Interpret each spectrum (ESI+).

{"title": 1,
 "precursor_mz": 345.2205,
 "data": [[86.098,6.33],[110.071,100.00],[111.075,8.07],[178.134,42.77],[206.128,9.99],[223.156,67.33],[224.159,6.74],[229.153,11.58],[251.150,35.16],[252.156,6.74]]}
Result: Reads as magnesium adduct ion (MgC13H34N2O5Na+). (p = 0.51). Elutes at 3.9 min.

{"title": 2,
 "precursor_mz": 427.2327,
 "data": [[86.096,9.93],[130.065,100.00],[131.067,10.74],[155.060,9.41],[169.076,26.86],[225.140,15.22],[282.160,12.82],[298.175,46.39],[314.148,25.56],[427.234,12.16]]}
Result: Tentative formulas, best first: C23H31N4O4+ (score 0.09, explains 91%). Small ions: 86.096 C5H12N+. Elutes at 3.9 min.

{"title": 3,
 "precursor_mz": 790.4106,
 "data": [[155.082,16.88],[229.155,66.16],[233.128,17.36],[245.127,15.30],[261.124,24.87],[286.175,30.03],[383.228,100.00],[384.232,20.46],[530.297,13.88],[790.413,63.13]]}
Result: Likely CCC(C)C(NC(=O)C1CCCN1C(=O)CNC(=O)C1CCCN1C(=O)C(Cc1ccccc1)NC(=O)C1CCCN1C(=O)C(N)Cc1ccc(O)cc1)C(=O)O or a close isomer (C41H55N7O9, [M+H]+). (p = 0.70). Elutes at 4.0 min.
Candidates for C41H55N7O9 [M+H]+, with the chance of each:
CCC(C)C(NC(=O)C1CCCN1C(=O)CNC(=O)C1CCCN1C(=O)C(Cc1ccccc1)NC(=O)C1CCCN1C(=O)C(N)Cc1ccc(O)cc1)C(=O)O: 70%
none of these: 30%
Peak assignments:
155.082 C7H11N2O2+
229.155 C11H21N2O3+
233.128 C13H17N2O2+
261.124 C14H17N2O3+
790.413 C41H56N7O9+ precursor

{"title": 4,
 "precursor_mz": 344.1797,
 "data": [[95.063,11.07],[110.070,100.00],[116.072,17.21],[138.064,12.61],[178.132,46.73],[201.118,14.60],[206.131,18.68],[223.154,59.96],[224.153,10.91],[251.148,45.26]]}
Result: Small ions: 116.072 C5H10NO2+. Elutes at 4.0 min.

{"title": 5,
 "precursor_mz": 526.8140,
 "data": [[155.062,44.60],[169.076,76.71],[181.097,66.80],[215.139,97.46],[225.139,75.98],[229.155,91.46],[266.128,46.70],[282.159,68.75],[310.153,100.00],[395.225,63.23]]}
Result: No confident match or formula. Elutes at 4.0 min.

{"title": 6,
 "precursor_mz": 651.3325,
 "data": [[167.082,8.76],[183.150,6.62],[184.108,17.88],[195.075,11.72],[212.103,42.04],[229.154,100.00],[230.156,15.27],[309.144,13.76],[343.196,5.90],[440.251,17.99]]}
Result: C30H47N6O10+; most likely C30H46N6O10 as [M+H]+. No structure assigned. A better scan would help confirm this. (p = 0.90). Elutes at 4.0 min.
Peak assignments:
167.082 C8H11N2O2+
183.150 C10H19N2O+
184.108 C8H14N3O2+
212.103 C9H14N3O3+
229.154 C11H21N2O3+

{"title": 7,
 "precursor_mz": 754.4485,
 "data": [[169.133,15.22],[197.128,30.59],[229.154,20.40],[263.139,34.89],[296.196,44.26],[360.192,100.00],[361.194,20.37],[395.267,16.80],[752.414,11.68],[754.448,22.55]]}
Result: C39H60N7O8+; most likely C39H59N7O8 as [M+H]+. No structure assigned. Likely class: Polypeptides. (p = 0.87). Elutes at 4.0 min.
Candidates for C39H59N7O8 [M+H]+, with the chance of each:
CC(C)C(N)C(=O)N1CCCC1C(=O)NC(C(=O)NC(C(=O)N1CCCC1C(=O)N1CCCC1C(=O)NC(Cc1ccccc1)C(=O)O)C(C)C)C(C)C (in silico): 12%
none of these: 88%
Peak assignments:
169.133 C9H17N2O+
197.128 C10H17N2O2+
229.154 C11H21N2O3+
263.139 C14H19N2O3+
754.448 C39H60N7O8+ precursor

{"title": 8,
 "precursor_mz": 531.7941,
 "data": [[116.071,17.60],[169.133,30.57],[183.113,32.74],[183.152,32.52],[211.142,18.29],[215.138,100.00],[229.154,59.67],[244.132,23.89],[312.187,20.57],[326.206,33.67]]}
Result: Small ions: 116.071 C5H10NO2+. Elutes at 4.0 min.

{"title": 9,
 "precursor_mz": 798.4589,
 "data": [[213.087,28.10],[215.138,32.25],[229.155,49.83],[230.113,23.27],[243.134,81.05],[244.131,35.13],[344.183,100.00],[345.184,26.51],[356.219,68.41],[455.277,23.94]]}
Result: C37H64N7O12+; most likely C37H63N7O12 as [M+H]+. No structure assigned. (p = 0.86). Elutes at 4.0 min.
Peak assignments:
229.155 C11H21N2O3+

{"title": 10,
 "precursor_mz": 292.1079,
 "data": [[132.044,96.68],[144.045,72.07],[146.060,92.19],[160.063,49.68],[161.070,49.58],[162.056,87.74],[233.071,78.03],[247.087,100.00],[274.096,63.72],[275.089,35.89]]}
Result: C17H14N3O2+; most likely C17H13N3O2 as [M+H]+. No structure assigned. (p = 0.80). Elutes at 4.1 min.
Peak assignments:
132.044 C8H6NO+
144.045 C9H6NO+
146.060 C9H8NO+
161.070 C9H9N2O+
162.056 C9H8NO2+
233.071 C15H9N2O+ (C2H5NO lost)
247.087 C16H11N2O+ (CH3NO lost)
274.096 C17H12N3O+ (H2O lost)

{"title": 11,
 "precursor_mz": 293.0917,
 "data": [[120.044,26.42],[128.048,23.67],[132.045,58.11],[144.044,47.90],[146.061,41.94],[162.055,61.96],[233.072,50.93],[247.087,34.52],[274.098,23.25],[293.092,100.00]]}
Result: C17H13N2O3+; most likely C17H12N2O3 as [M+H]+. No structure assigned. (p = 0.88). Elutes at 4.2 min.
Candidates, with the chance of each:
O=C1CC2(O)c3ccccc3N3C(=O)c4ccccc4N1C32 as [M+H]+: 18%
2-[(2,5-dioxo-1-phenylpyrrolidin-3-yl)amino]benzoic acid, O=C(O)c1ccccc1NC1CC(=O)N(c2ccccc2)C1=O as [M+H-H2O]+: 7%
3-(1,2-benzoxazol-3-yl)-1-phenylpyrrolidine-2,5-dione, O=C1CC(c2noc3ccccc23)C(=O)N1c1ccccc1 as [M+H]+: 4%
none of these: 71%
Peak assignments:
120.044 C7H6NO+
128.048 C9H6N+
132.045 C8H6NO+
144.044 C9H6NO+
146.061 C9H8NO+
162.055 C9H8NO2+
233.072 C15H9N2O+ (C2H4O2 lost)
247.087 C16H11N2O+ (CH2O2 lost)
293.092 C17H13N2O3+ precursor

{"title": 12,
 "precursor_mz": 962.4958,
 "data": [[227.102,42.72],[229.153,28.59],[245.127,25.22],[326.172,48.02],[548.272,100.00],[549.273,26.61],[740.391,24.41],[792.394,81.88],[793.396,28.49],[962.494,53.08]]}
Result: C48H68N9O12+; most likely C48H67N9O12 as [M+H]+. No structure assigned. (p = 0.83). Elutes at 4.2 min.
Candidates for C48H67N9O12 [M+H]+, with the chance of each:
CC(NC(=O)C(N)C(C)C)C(=O)N1CCCC1C(=O)NC(Cc1ccccc1)C(=O)N1CCCC1C(=O)NC(CCC(=O)O)C(=O)NC(C(=O)NC(Cc1ccccc1)C(=O)NCC(=O)O)C(C)C (in silico): 14%
none of these: 86%

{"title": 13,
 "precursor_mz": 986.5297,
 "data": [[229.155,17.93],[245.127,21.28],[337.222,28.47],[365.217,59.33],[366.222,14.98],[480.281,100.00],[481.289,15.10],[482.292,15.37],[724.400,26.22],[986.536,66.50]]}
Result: Tentatively CCC(C)C(NC(=O)C1CCCN1C(=O)CNC(=O)C1CCCN1C(=O)C(Cc1ccccc1)NC(=O)C1CCCN1C(=O)C(Cc1ccc(O)cc1)NC(=O)C(N)C(C)C)C(=O)N1CCCC1C(=O)O or a related isomer (C51H71N9O11, [M+H]+). Likely class: Carboxylic acids and derivatives. (p = 0.51). Elutes at 4.2 min.
Candidates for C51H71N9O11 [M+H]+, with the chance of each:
CCC(C)C(NC(=O)C1CCCN1C(=O)CNC(=O)C1CCCN1C(=O)C(Cc1ccccc1)NC(=O)C1CCCN1C(=O)C(Cc1ccc(O)cc1)NC(=O)C(N)C(C)C)C(=O)N1CCCC1C(=O)O: 51%
CC(C)CC(NC(=O)C1CCCN1C(=O)CNC(=O)C1CCCN1C(=O)C(Cc1ccccc1)NC(=O)C1CCCN1C(=O)C(Cc1ccc(O)cc1)NC(=O)C(N)C(C)C)C(=O)N1CCCC1C(=O)O (in silico): 3%
none of these: 46%
Peak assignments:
229.155 C11H21N2O3+
986.536 C51H72N9O11+ precursor

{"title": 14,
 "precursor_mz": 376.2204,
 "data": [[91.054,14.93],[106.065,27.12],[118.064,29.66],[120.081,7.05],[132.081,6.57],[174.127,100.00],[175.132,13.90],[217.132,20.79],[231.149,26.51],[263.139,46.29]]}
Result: Best ion formula, uncertain: C20H30N3O4+. A better scan would help confirm this. (p = 0.84). Elutes at 4.2 min.
Peak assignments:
91.054 C7H7+
106.065 C7H8N+
118.064 C8H8N+
120.081 C8H10N+
132.081 C9H10N+
174.127 C12H16N+
217.132 C13H17N2O+
231.149 C14H19N2O+
263.139 C14H19N2O3+

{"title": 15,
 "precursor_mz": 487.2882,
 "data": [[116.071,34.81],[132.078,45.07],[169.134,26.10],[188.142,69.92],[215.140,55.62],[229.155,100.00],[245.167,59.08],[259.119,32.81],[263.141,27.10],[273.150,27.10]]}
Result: C26H39N4O5+; most likely C26H38N4O5 as [M+H]+. No structure assigned. A better scan would help confirm this. (p = 0.72). Elutes at 4.2 min.
Peak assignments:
116.071 C5H10NO2+
132.078 C4H10N3O2+
169.134 C9H17N2O+
188.142 C13H18N+
215.140 C10H19N2O3+
229.155 C11H21N2O3+
245.167 C15H21N2O+
259.119 C13H15N4O2+
273.150 C17H21O3+

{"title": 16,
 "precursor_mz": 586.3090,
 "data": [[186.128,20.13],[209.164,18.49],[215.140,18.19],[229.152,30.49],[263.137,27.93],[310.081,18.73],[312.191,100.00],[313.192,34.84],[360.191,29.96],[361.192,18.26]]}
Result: Best ion formula, uncertain: C26H44N5O10+. A better scan would help confirm this. (p = 0.77). Elutes at 4.3 min.
Peak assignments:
186.128 C13H16N+
209.164 C12H21N2O+
215.140 C10H19N2O3+

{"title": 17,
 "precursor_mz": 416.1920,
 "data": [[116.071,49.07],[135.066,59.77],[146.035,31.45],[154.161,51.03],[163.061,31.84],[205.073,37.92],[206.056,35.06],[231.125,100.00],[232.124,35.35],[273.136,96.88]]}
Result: Small ions: 154.161 C10H20N+, 116.071 C5H10NO2+. Elutes at 4.4 min.

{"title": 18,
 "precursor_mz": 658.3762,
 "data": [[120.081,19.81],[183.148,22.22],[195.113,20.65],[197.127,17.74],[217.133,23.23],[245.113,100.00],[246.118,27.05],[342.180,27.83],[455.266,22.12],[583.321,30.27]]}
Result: Not annotated. Elutes at 4.5 min.

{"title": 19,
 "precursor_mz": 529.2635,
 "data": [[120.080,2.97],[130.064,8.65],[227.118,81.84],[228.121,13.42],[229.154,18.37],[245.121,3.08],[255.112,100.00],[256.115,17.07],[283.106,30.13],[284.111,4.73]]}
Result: Best ion formula, uncertain: C27H37N4O7+. This ion alone may not settle the call. (p = 0.70). Elutes at 4.5 min.
Peak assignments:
130.064 C9H8N+
227.118 C14H15N2O+
229.154 C11H21N2O3+

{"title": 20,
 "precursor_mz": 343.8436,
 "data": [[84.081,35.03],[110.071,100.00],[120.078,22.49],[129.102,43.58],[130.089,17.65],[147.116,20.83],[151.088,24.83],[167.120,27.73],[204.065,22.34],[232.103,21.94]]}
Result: Small ions: 84.081 C5H10N+. Elutes at 4.5 min.

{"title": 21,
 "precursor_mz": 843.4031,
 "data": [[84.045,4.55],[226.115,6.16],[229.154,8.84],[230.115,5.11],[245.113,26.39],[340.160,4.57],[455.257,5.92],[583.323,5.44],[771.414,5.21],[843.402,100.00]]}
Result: Best ion formula, uncertain: C41H56N8NaO10+. This ion alone may not settle the call. (p = 0.68). Elutes at 4.5 min.
Peak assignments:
84.045 C4H6NO+
843.402 C41H56N8NaO10+ precursor

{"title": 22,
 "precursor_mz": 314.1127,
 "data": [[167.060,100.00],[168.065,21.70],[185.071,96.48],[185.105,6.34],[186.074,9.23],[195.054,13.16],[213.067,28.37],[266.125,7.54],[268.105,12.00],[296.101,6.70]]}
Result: Tentatively CC(O)C(NC(=O)c1cc2c(cn1)[nH]c1ccccc12)C(=O)O (C16H15N3O4, [M+H]+). (p = 0.59). Elutes at 4.7 min.
Candidates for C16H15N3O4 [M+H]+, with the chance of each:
CC(O)C(NC(=O)c1cc2c(cn1)[nH]c1ccccc12)C(=O)O: 59%
CC(O)C(NC(=O)c1nccc2c1[nH]c1ccccc12)C(=O)O (in silico): 4%
none of these: 37%
Peak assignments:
167.060 C11H7N2+
185.071 C11H9N2O+
185.105 C12H13N2+
195.054 C12H7N2O+
213.067 C12H9N2O2+
296.101 C16H14N3O3+ (H2O lost)

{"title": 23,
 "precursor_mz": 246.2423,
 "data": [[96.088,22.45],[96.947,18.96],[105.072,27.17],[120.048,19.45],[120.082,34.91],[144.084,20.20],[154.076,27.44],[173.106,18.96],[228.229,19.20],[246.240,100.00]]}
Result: Best ion formula, uncertain: C14H32NO2+. A better scan would help confirm this. Much of the strong signal is not assigned to this ion. Elutes at 4.7 min.

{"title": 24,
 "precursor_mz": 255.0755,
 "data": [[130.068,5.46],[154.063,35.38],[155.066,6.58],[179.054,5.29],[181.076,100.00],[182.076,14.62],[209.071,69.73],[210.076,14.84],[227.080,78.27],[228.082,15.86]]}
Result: C14H11N2O3+; most likely C14H10N2O3 as [M+H]+. No structure assigned. A better scan would help confirm this. (p = 0.84). Elutes at 4.7 min.
Peak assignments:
181.076 C12H9N2+ (C2H2O3 lost)
209.071 C13H9N2O+ (CH2O2 lost)
227.080 C13H11N2O2+ (CO lost)

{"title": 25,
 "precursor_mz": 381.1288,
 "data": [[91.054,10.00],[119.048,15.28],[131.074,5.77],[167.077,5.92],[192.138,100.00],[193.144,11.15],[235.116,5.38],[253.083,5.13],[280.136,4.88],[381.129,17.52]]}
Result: Best ion formula, uncertain: C20H22NaO6+. This ion alone may not settle the call. Much of the strong signal is not assigned to this ion. Elutes at 4.8 min.

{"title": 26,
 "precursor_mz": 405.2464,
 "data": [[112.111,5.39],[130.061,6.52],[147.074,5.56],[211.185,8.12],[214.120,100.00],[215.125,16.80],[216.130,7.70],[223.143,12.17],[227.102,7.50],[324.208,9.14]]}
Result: Likely DEET, CCN(CC)C(=O)c1cccc(C)c1 (C12H17NO, [2M+Na]+). This ion alone may not settle the call. (p = 0.72). Elutes at 4.8 min.
Peak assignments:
112.111 C7H14N+
130.061 C7H9NNa+
227.102 C13H16NaO2+

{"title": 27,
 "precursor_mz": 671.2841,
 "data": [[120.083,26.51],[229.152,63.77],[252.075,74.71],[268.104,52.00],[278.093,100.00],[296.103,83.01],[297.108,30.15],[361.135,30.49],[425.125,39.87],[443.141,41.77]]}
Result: No annotation. Elutes at 4.9 min.

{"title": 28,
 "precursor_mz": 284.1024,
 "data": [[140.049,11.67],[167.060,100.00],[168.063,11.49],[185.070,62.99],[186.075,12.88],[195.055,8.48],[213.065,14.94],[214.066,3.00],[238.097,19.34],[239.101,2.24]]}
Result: Tentatively 2-(9H-pyrido[3,4-b]indole-3-carbonylamino)propanoic acid, CC(NC(=O)c1cc2c(cn1)[nH]c1ccccc12)C(=O)O (C15H13N3O3, [M+H]+). Likely class: Indoles and derivatives. (p = 0.51). Elutes at 4.9 min.
Candidates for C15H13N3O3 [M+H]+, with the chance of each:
2-(9H-pyrido[3,4-b]indole-3-carbonylamino)propanoic acid, CC(NC(=O)c1cc2c(cn1)[nH]c1ccccc12)C(=O)O: 51%
CC(NC(=O)c1nccc2c1[nH]c1ccccc12)C(=O)O (in silico): 8%
none of these: 41%
Peak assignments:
140.049 C10H6N+
167.060 C11H7N2+
185.070 C11H9N2O+ (C4H5NO2 lost)
195.055 C12H7N2O+ (C3H7NO2 lost)
213.065 C12H9N2O2+ (C3H5NO lost)
238.097 C14H12N3O+ (CH2O2 lost)

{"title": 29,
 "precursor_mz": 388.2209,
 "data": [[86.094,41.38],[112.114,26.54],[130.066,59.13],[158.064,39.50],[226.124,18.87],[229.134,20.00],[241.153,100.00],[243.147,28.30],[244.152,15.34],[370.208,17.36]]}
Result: Best ion formula, uncertain: C21H30N3O4+. A better scan would help confirm this. (p = 0.74). Elutes at 5.0 min.
Peak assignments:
112.114 C7H14N+
130.066 C9H8N+
226.124 C15H16NO+
229.134 C14H17N2O+
241.153 C12H21N2O3+
244.152 C12H22NO4+

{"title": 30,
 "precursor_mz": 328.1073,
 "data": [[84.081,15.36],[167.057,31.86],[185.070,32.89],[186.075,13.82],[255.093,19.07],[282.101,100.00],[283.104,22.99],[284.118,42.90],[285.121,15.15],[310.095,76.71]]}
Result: C20H14N3O2+; most likely C20H13N3O2 as [M+H]+. No structure assigned. (p = 0.77). Elutes at 5.0 min.
Candidates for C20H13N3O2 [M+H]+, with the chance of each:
Bisindolylmaleimide, O=C1N=C(O)C(c2c[nH]c3ccccc23)=C1c1c[nH]c2ccccc12: 24%
3-[2-hydroxy-5-(1H-indol-3-yl)-1H-pyrrol-3-yl]indol-2-one, O=C1N=c2ccccc2=C1c1cc(-c2c[nH]c3ccccc23)[nH]c1O: 6%
1-(1H-indol-3-yl)-9H-pyrido[3,4-b]indole-3-carboxylic acid, O=C(O)c1cc2c([nH]c3ccccc32)c(-c2c[nH]c3ccccc23)n1: 4%
none of these: 66%
Peak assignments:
185.070 C11H9N2O+
255.093 C18H11N2+ (C2H3NO2 lost)
282.101 C19H12N3+ (CH2O2 lost)
284.118 C19H14N3+ (CO2 lost)
310.095 C20H12N3O+ (H2O lost)

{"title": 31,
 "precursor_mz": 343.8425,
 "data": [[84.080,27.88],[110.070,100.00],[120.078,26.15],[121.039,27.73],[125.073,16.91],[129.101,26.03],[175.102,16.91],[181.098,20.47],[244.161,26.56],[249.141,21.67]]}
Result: Small ions: 125.073 C6H9N2O+, 84.080 C5H10N+. Elutes at 5.1 min.

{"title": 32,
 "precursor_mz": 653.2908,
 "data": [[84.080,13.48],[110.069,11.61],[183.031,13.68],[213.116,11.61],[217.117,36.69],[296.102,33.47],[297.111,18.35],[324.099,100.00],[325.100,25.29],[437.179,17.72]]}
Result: Small ions: 84.080 C5H10N+. Elutes at 5.1 min.

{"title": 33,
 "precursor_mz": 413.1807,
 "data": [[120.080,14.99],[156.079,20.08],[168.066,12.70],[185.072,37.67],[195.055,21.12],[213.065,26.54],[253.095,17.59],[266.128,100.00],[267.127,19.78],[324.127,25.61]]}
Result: Tentatively CC(C)C(NC(=O)c1cc2c(cn1)[nH]c1ccccc12)C(=O)NC(C(=O)O)C(C)O or a related isomer (C21H24N4O5, [M+H]+). A better scan would help confirm this. (p = 0.68). Elutes at 5.1 min.
Candidates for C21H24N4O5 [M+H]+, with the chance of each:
CC(C)C(NC(=O)c1cc2c(cn1)[nH]c1ccccc12)C(=O)NC(C(=O)O)C(C)O: 68%
none of these: 32%
Peak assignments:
120.080 C8H10N+
168.066 C8H10NO3+
185.072 C11H9N2O+
195.055 C12H7N2O+
213.065 C12H9N2O2+
266.128 C16H16N3O+
267.127 C15H15N4O+
324.127 C19H18NO4+ (C2H7N3O lost)

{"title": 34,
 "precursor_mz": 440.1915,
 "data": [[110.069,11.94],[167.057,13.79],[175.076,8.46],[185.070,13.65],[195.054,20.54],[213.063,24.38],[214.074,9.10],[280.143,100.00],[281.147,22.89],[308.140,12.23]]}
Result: C22H26N5O5+; most likely C22H25N5O5 as [M+H]+. No structure assigned. A better scan would help confirm this. (p = 0.74). Elutes at 5.1 min.
Candidates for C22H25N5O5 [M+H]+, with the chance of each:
CC(C)CC(NC(=O)c1cc2c(cn1)[nH]c1ccccc12)C(=O)NC(CC(N)=O)C(=O)O (in silico): 13%
none of these: 87%
Peak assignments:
167.057 C6H7N4O2+
175.076 C11H11O2+
185.070 C11H9N2O+
195.054 C12H7N2O+
213.063 C7H9N4O4+
308.140 C18H18N3O2+

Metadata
Source given for the study: environmental samples
Acquired on: maXis
Preparation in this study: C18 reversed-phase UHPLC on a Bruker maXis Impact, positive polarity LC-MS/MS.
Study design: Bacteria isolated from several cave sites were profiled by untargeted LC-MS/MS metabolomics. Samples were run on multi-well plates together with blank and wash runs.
Setting: cave
Material: bacterial isolate
Title: Cave Bacteria Metabolic Profiling
